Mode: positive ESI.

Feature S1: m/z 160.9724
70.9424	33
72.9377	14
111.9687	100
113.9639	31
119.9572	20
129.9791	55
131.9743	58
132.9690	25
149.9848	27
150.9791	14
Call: Reads as inorganic or metal-containing ion. Confidence 0.80. Observed at 6.3 min.

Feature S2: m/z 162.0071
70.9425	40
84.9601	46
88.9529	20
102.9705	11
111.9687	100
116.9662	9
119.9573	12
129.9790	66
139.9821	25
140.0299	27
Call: Reads as inorganic or metal-containing ion. Confidence 0.80. Observed at 6.5 min.

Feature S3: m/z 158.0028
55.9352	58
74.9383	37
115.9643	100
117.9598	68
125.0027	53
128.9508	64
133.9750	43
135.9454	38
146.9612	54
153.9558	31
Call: Reads as inorganic or metal-containing ion. Confidence 0.80. Observed at 6.5 min.

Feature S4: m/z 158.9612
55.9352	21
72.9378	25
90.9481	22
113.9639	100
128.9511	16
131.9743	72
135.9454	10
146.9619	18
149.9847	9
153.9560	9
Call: Reads as inorganic or metal-containing ion. Confidence 0.80. Observed at 6.9 min.

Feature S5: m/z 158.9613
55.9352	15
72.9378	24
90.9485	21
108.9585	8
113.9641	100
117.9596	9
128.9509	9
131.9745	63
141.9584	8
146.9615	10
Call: Reads as inorganic or metal-containing ion. Confidence 0.80. Observed at 7.9 min.

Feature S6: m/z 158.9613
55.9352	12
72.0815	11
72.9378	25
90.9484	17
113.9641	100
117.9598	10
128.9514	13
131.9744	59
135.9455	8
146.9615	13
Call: Reads as inorganic or metal-containing ion. Confidence 0.80. Observed at 8.6 min.

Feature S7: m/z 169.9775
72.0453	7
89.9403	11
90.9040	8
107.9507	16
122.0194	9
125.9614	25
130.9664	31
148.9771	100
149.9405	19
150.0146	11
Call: Reads as inorganic or metal-containing ion. Confidence 0.80. Observed at 9.8 min.

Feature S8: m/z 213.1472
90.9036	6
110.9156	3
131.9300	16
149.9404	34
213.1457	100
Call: Reads as inorganic or metal-containing ion. Confidence 0.80. Observed at 10.2 min.

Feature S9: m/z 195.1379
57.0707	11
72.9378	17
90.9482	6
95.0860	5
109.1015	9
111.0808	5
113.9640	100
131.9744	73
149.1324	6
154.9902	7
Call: Ion C12H19O2+, likely [M+H]+ of C12H18O2; structure open. Much of the strong signal is not assigned to this ion. Observed at 10.3 min.

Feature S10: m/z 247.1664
124.0871	100	C6H10N3+
129.9962	5
130.9304	5
149.0730	5
165.1147	6	C8H13N4+ loss of C4H6N2
189.1139	6	C10H13N4+ loss of C2H6N2
225.0429	10
Call: Best ion formula, uncertain: C12H19N6+. Confidence 0.74. Observed at 10.3 min.

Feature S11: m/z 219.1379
72.9378	4
109.0651	4	C7H9O+
113.9641	15
128.9509	5
131.9747	5
135.0803	5	C9H11O+ loss of C5H8O
163.0749	18	C10H11O2+ loss of C4H8
173.1323	6	C13H17+ loss of CH2O2
205.1218	5	C13H17O2+ loss of CH2
219.1380	100	C14H19O2+ precursor
Call: Best ion formula, uncertain: C14H19O2+. Confidence 0.82. Observed at 10.4 min.
Chance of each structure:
  2,3,7,7-tetramethyl-6,8-dihydro-5H-naphthalene-1,4-dione, CC1=C(C)C(=O)C2=C(CCC(C)(C)C2)C1=O as [M+H]+, p=3%
  2,2,7,8-tetramethyl-5-methylidene-3,4-dihydrochromen-6-one, C=C1C(=O)C(C)=C(C)C2=C1CCC(C)(C)O2 as [M+H]+, p=3%
  7-tert-butyl-2,3,4,5-tetrahydronaphthalene-1,6-dione, CC(C)(C)C1=CC2=C(CCCC2=O)CC1=O as [M+H]+, p=3%
  Cc1c(C)c2c(c(CO)c1O)CCC(C)(C)O2 as [M+H-H2O]+, p=3%
  none of these, p=88%

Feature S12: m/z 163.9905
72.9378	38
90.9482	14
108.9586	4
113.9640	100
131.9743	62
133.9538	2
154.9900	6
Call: Reads as inorganic or metal-containing ion. Confidence 0.80. Observed at 10.4 min.

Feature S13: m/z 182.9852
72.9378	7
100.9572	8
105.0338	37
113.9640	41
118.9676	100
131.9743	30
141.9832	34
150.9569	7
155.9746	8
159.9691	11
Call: Reads as inorganic or metal-containing ion. Confidence 0.80. Observed at 10.4 min.

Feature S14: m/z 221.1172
57.0707	50	C4H9+
119.0496	4	C8H7O+
147.0441	100	C9H7O2+ loss of C4H10O
148.0481	5
152.1974	2
163.0758	3
165.0546	56	C9H9O3+ loss of C4H8
166.9786	3
203.1064	18	C13H15O2+ loss of H2O
221.1179	7	C13H17O3+ precursor
Call: Tentatively 3-(3-tert-butyl-4-hydroxyphenyl)prop-2-enoic acid, CC(C)(C)c1cc(C=CC(=O)O)ccc1O or a related isomer (C13H16O3, [M+H]+). Class: Cinnamic acids and derivatives. Confidence 0.50. Observed at 10.5 min.
Chance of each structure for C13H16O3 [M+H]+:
  3-(3-tert-butyl-4-hydroxyphenyl)prop-2-enoic acid, CC(C)(C)c1cc(C=CC(=O)O)ccc1O, p=29%
  3-(4-butoxyphenyl)prop-2-enoic acid, CCCCOc1ccc(C=CC(=O)O)cc1, p=6%
  3-(5-tert-butyl-2-hydroxyphenyl)prop-2-enoic acid, CC(C)(C)c1ccc(O)c(C=CC(=O)O)c1, p=5%
  3-[4-(2-methylpropoxy)phenyl]prop-2-enoic acid, CC(C)COc1ccc(C=CC(=O)O)cc1, p=4%
  none of these, p=56%

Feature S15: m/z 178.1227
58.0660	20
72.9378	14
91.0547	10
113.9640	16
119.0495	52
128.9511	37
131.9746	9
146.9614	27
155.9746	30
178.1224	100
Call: The ion is C11H16NO+. Observed at 10.5 min.

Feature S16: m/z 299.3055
183.1581	7
282.2796	100	C18H36NO+ loss of NH3
283.2829	14
Call: Likely N-(4-aminobutyl)tetradecanamide, CCCCCCCCCCCCCC(=O)NCCCCN or a close isomer (C18H38N2O, [M+H]+). Confidence 0.82. Observed at 10.5 min.
Chance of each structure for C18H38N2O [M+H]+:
  N-(4-aminobutyl)tetradecanamide, CCCCCCCCCCCCCC(=O)NCCCCN, p=9%
  none of these, p=91%

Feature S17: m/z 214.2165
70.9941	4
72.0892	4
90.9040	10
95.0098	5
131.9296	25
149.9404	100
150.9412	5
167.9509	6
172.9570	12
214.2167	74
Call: Reads as inorganic or metal-containing ion. Confidence 0.80. Observed at 10.6 min.

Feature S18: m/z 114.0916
69.0705	2	C5H9+ loss of CH3NO
70.0656	1	C4H8N+ loss of C2H4O
72.0813	4	C4H10N+ loss of C2H2O
72.9379	10
79.0549	3	C6H7+ loss of H2O + NH3
86.0606	7	C4H8NO+ loss of C2H4
90.9482	4
96.0813	5	C6H10N+ loss of H2O
97.0651	2	C6H9O+ loss of NH3
114.0916	100	C6H12NO+ precursor
Call: The ion is C6H12NO+. Confidence 0.99. Observed at 10.7 min.

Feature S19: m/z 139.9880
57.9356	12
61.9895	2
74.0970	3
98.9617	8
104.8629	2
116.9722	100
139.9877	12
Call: Reads as inorganic or metal-containing ion. A better scan would help confirm this. Confidence 0.78. Observed at 13.4 min.

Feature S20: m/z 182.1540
57.0575	6
103.0242	6
107.0859	6	C8H11+ loss of C3H9NO
118.9676	20
122.0962	8	C8H12N+ loss of C3H8O
126.0916	13	C7H12NO+ loss of C4H8
140.1071	11	C8H14NO+ loss of C3H6
170.0494	6
182.1541	100	C11H20NO+ precursor
Call: The ion is C11H20NO+. Confidence 0.93. Observed at 13.7 min.
Chance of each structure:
  5,7,7-trimethyl-1-azabicyclo[3.3.1]nonan-2-one, CC1(C)CN2CC(C)(CCC2=O)C1 as [M+H]+, p=5%
  1-butyl-1-azoniabicyclo[2.2.2]octan-3-one, CCCC[N+]12CCC(CC1)C(=O)C2 as [M]+, p=4%
  3-tert-butyl-3-propan-2-yl-1H-pyrrol-2-one, CC(C)C1(C(C)(C)C)C=CNC1=O as [M+H]+, p=3%
  none of these, p=88%

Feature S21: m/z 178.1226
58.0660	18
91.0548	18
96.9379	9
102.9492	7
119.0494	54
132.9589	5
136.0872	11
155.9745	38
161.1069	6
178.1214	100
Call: Losses from the precursor: C3H9N to 119.0494. Observed at 13.8 min.

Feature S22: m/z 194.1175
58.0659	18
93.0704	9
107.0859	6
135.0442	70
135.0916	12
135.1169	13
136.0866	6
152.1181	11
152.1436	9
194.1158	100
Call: Candidate ion formulas, none certain: C11H16NO2+ 0.27. Losses from the precursor: C3H9N to 135.0442. Observed at 13.8 min.

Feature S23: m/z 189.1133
107.0607	33	C6H7N2+ loss of C4H6N2
108.0810	26	C7H10N+ loss of C3H3N3
108.9044	27
148.0867	60	C8H10N3+ loss of C2H3N
149.0819	46	C7H9N4+ loss of C3H4
149.1074	44	C9H13N2+ loss of CN2
172.0867	47	C10H10N3+ loss of NH3
173.0817	33	C9H9N4+ loss of CH4
173.1074	29
189.1133	100	C10H13N4+ precursor
Call: Best ion formula, uncertain: C10H13N4+. Confidence 0.90. Observed at 13.8 min.

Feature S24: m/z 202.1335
118.0657	4	C8H8N+ loss of C4H8N2
121.0761	4	C7H9N2+ loss of C5H7N
161.0949	4	C9H11N3+•
161.1072	7	C10H13N2+ loss of C2H3N
162.0898	4
162.1022	8	C9H12N3+ loss of C3H4
162.1146	4	C10H14N2+•
179.0066	14
186.1022	9	C11H12N3+ loss of CH4
202.1341	100	C12H16N3+ precursor
Call: Best ion formula, uncertain: C12H16N3+. Confidence 0.64. Observed at 13.8 min.

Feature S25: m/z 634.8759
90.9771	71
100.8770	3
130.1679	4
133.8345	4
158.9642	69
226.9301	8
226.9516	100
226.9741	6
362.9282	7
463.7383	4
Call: Reads as inorganic or metal-containing ion. Confidence 0.80. Observed at 13.9 min.

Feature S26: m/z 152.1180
83.0609	3	C4H7N2+ loss of C4H7N
109.0764	4	C6H9N2+ loss of C2H5N
110.0717	5	C5H8N3+ loss of C3H6
111.0669	13
111.0921	7	C6H11N2+ loss of C2H3N
124.0870	7	C6H10N3+ loss of C2H4
134.0713	5
135.0663	6
135.0914	4	C8H11N2+ loss of NH3
152.1179	100	C8H14N3+ precursor
Call: Best ion formula, uncertain: C8H14N3+. Confidence 0.88. Observed at 13.9 min.

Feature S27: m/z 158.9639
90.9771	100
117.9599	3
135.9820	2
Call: Reads as inorganic or metal-containing ion. Confidence 0.80. Observed at 13.9 min.

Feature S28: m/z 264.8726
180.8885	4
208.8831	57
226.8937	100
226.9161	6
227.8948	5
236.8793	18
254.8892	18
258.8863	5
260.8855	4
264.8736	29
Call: Reads as inorganic or metal-containing ion. Confidence 0.80. Observed at 14.1 min.

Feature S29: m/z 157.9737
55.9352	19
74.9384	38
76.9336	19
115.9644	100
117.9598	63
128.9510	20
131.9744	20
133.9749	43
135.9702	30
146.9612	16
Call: Reads as inorganic or metal-containing ion. Confidence 0.80. Observed at 14.2 min.

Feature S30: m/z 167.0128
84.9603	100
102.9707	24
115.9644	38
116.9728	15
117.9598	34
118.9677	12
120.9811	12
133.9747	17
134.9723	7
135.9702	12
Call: Reads as inorganic or metal-containing ion. Confidence 0.80. Observed at 14.2 min.

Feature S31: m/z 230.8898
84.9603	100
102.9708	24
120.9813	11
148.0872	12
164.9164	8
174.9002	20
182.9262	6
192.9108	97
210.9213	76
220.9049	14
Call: Reads as inorganic or metal-containing ion. Confidence 0.80. Observed at 14.3 min.

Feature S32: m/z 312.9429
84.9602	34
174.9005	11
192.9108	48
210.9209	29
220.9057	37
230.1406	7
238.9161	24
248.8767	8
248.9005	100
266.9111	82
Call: Reads as inorganic or metal-containing ion. Confidence 0.80. Observed at 14.3 min.

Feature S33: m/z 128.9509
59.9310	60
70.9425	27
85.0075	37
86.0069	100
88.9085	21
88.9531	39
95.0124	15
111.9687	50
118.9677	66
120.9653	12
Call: Reads as inorganic or metal-containing ion. Confidence 0.80. Observed at 14.3 min.

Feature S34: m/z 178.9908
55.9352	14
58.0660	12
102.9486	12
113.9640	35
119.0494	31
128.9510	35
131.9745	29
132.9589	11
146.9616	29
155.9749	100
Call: Reads as inorganic or metal-containing ion. Confidence 0.80. Observed at 14.4 min.

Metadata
Species named by the depositors: Rattus norvegicus
Mass spectrometer: Q Exactive
Method: wash method
Study: ONR Primary - Stool and Plasma
Keywords: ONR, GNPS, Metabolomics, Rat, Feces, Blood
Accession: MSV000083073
